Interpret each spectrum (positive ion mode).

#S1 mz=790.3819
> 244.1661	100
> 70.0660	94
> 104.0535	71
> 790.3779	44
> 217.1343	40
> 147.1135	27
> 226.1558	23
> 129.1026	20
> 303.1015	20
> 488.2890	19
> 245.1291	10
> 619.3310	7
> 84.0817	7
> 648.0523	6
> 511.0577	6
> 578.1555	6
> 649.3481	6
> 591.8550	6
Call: By mass alone: 147.1135 C6H15N2O2+, 129.1026 C6H13N2O+. Eluted at 8.8 min.

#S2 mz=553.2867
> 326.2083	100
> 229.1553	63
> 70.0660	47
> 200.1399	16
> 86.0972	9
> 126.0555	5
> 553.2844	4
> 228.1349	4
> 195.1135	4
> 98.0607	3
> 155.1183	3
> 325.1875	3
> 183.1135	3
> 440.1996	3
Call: By mass alone: 126.0555 C6H8NO2+, 86.0972 C5H12N+. Eluted at 8.8 min.

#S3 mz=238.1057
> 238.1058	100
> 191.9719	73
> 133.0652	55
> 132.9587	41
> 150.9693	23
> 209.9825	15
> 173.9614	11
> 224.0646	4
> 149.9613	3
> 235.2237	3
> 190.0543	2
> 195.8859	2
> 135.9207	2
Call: Composition C10H17NNaO4+; not identified further. Another ion of the same compound would help confirm this. Eluted at 8.8 min.

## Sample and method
Species: Bacillus amyloliquefaciens
Acquired on: Q Exactive
Preparation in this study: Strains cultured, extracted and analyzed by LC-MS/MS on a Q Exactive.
Study design: Soil bacterial isolates from a citizen-science antibiotic discovery project were grown and extracted for LC-MS/MS. The dataset was used to mine non-ribosomal peptides by matching spectra to genomes. Runs are one per strain plus blanks or controls, with no treatment groups.
Strain: GZYCT-4
Project: Tiny Earth JGI strains Batch 1
Tags: Tiny Earth, JGI, Antibiotic Discovery
